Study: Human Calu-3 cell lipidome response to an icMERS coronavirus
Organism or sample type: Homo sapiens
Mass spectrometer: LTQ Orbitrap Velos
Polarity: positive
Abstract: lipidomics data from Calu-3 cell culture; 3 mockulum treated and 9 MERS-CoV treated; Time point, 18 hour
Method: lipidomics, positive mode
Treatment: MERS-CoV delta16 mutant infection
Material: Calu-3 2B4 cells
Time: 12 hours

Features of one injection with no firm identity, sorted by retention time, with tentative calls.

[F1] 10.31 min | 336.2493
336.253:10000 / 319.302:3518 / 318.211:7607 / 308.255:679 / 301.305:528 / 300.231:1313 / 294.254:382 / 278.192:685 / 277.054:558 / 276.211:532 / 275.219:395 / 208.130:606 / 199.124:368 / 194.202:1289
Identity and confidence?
Best ion formula, uncertain: C18H35NNaO3+. This ion alone may not settle the call.

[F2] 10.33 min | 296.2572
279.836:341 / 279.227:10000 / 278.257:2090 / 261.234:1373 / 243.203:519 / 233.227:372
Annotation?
Composition C18H34NO2+; not identified further. A better scan would help confirm this.

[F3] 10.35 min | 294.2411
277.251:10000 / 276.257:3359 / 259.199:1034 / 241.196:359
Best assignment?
Composition C18H32NO2+; not identified further. A better scan would help confirm this. Much of the strong signal is not assigned to this ion.

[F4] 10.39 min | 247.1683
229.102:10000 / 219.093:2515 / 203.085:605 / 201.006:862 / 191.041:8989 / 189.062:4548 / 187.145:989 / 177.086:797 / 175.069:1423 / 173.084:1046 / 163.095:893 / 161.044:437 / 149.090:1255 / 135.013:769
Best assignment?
Composition C16H23O2+; not identified further. A better scan would help confirm this. Much of the strong signal is not assigned to this ion.

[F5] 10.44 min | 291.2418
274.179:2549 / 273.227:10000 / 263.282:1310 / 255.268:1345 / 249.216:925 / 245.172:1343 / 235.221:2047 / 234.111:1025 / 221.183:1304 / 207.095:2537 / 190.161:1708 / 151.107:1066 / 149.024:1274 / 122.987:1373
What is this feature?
Best ion formula, uncertain: C18H31N2O+. A better scan would help confirm this. Much of the strong signal is not assigned to this ion.

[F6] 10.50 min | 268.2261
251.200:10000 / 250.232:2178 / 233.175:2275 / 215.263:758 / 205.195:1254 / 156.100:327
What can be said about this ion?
Best ion formula, uncertain: C16H30NO2+.
Annotated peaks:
205.195 C15H25+ loss of CH5NO2
251.200 C16H27O2+ loss of NH3

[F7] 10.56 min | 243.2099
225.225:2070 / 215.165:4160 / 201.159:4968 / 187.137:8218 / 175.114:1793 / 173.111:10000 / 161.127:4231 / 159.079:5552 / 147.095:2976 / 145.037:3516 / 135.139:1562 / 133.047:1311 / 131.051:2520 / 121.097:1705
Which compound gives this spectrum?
Composition C18H27+; not identified further. A better scan would help confirm this. Much of the strong signal is not assigned to this ion.

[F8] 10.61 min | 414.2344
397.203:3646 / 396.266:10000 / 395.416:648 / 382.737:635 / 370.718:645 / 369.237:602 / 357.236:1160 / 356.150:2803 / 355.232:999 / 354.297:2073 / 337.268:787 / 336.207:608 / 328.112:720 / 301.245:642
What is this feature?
Composition C21H33N3NaO4+; not identified further. This ion alone may not settle the call.

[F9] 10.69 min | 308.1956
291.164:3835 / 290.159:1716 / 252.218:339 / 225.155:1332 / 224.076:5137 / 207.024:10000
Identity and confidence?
Composition C16H26N3O3+; not identified further. A better scan would help confirm this. Much of the strong signal is not assigned to this ion.

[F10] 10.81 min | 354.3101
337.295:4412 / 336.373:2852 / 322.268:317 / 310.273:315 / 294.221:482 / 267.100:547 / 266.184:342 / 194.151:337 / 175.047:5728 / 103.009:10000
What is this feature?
Reads as siloxane background ion. A better scan would help confirm this.

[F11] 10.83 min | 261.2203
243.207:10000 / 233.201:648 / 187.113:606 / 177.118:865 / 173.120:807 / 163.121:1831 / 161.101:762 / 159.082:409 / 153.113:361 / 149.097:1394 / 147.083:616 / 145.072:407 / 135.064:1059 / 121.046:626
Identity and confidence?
Best ion formula, uncertain: C18H29O+. A better scan would help confirm this.

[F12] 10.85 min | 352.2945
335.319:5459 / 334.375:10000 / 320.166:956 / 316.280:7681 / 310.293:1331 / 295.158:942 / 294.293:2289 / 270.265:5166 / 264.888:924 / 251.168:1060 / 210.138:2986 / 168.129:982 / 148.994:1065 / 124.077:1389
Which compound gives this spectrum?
Best ion formula, uncertain: C20H38N3O2+. A better scan would help confirm this. Much of the strong signal is not assigned to this ion.

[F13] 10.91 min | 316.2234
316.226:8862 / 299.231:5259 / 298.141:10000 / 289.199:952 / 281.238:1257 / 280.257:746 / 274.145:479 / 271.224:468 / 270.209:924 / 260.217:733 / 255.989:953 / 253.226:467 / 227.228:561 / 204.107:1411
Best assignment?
Best ion formula, uncertain: C18H31NNaO2+. This ion alone may not settle the call. Much of the strong signal is not assigned to this ion.

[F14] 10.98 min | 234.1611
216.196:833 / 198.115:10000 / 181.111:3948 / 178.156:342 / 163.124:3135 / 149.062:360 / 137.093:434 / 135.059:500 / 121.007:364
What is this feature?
Best ion formula, uncertain: C12H25ClNO+. A better scan would help confirm this.

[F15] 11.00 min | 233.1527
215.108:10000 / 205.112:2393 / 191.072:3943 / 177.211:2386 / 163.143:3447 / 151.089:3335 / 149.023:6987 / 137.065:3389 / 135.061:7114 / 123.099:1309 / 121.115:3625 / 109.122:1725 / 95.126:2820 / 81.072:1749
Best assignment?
Composition C15H21O2+; not identified further. A better scan would help confirm this. Much of the strong signal is not assigned to this ion.

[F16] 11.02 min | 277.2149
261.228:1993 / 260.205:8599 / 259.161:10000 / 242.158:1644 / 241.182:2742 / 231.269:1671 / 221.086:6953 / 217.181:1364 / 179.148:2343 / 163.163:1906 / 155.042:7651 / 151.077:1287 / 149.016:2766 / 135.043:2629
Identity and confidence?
Composition C18H29O2+; not identified further. A better scan would help confirm this. Much of the strong signal is not assigned to this ion.

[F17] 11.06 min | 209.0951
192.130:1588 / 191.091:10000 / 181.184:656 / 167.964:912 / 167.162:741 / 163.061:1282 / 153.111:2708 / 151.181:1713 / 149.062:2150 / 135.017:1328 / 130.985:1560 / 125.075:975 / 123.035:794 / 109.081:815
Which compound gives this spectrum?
Composition C15H13O+; not identified further. A better scan would help confirm this. Much of the strong signal is not assigned to this ion.

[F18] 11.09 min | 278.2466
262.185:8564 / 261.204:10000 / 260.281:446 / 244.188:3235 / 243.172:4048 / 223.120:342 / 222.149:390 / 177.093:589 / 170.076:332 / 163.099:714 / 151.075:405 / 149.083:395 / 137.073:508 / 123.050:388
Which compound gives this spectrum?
Best ion formula, uncertain: C18H32NO+. This ion alone may not settle the call. Much of the strong signal is not assigned to this ion.

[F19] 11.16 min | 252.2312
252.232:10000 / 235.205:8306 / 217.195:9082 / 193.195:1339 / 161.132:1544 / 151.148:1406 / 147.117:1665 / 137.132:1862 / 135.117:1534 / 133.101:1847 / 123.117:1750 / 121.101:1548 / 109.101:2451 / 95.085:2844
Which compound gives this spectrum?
C16H30NO+; most likely C16H29NO as [M+H]+. No structure assigned.
Annotated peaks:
95.085 C7H11+
109.101 C8H13+
121.101 C9H13+
123.117 C9H15+
133.101 C10H13+
135.117 C10H15+
137.132 C10H17+
151.148 C11H19+
193.195 C14H25+ loss of C2H5NO
217.195 C16H25+ loss of H2O + NH3
235.205 C16H27O+ loss of NH3
252.232 precursor

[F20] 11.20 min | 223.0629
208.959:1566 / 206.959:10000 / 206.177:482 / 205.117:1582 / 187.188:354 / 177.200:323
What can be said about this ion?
Reads as siloxane background ion. A better scan would help confirm this.

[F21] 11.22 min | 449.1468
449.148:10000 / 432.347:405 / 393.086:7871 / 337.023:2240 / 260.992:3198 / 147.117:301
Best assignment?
Precursor loses C4H8 to 393.086. Candidate ion formulas, none certain: C20H25N4O6S+ 0.57. If right, neutral C20H24N4O6S, [M+H]+. If C20H25N4O6S+: fragments: 393.086 C16H17N4O6S+, 337.023 C12H9N4O6S+, 260.992 C6H5N4O6S+. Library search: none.

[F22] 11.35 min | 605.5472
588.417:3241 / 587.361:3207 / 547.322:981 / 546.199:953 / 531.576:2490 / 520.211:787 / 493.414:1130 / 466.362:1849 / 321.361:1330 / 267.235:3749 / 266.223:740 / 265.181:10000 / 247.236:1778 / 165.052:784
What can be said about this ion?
Composition C39H73O4+; not identified further. A better scan would help confirm this.

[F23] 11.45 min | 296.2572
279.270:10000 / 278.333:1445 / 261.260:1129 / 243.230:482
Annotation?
Composition C18H34NO2+; not identified further. A better scan would help confirm this. Much of the strong signal is not assigned to this ion.

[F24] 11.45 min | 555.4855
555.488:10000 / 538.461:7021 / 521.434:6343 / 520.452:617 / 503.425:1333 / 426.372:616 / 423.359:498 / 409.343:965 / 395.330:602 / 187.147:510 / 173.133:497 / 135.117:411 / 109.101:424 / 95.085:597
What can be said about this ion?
Best ion formula, uncertain: C36H63N2O2+. A better scan would help confirm this.

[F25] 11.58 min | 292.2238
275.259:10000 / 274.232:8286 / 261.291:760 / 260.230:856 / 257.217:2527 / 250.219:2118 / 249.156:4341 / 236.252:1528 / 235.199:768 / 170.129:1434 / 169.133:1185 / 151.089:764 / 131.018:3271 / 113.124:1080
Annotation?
Composition C16H31NNaO2+; not identified further. This ion alone may not settle the call. Much of the strong signal is not assigned to this ion.

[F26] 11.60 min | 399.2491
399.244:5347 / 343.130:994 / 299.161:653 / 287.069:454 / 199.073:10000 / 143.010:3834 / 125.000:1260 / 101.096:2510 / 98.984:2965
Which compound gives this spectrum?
Likely Tri(butoxyethyl)phosphate, CCCCOCCOP(=O)(OCCOCCCC)OCCOCCCC (C18H39O7P, [M+H]+). Class: Organic phosphoric acids and derivatives.
Candidates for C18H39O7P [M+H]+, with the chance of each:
0.88 Tri(butoxyethyl)phosphate, CCCCOCCOP(=O)(OCCOCCCC)OCCOCCCC
0.12 none of these
Annotated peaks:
98.984 H4O4P+
101.096 C6H13O+
125.000 C2H6O4P+
143.010 C2H8O5P+
199.073 C6H16O5P+
299.161 C12H28O6P+

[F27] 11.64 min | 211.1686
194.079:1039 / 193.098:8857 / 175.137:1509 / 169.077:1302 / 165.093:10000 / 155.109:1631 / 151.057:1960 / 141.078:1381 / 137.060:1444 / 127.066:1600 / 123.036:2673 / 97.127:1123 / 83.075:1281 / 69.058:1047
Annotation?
Best ion formula, uncertain: C13H23O2+. A better scan would help confirm this. Much of the strong signal is not assigned to this ion.

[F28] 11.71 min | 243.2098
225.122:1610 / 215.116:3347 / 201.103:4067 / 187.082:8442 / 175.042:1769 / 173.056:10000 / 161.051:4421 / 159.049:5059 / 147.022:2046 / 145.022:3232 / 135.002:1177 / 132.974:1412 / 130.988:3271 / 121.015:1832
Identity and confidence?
Composition C18H27+; not identified further. A better scan would help confirm this. Much of the strong signal is not assigned to this ion.

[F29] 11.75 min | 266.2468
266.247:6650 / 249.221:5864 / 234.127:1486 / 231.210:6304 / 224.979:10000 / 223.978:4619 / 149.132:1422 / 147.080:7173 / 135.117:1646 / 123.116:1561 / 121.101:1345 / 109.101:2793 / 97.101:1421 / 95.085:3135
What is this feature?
Composition C17H32NO+; not identified further.
Annotated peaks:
95.085 C7H11+
97.101 C7H13+
109.101 C8H13+
121.101 C9H13+
123.116 C9H15+
135.117 C10H15+
149.132 C11H17+
231.210 C17H27+ loss of H2O + NH3
249.221 C17H29O+ loss of NH3
266.247 precursor
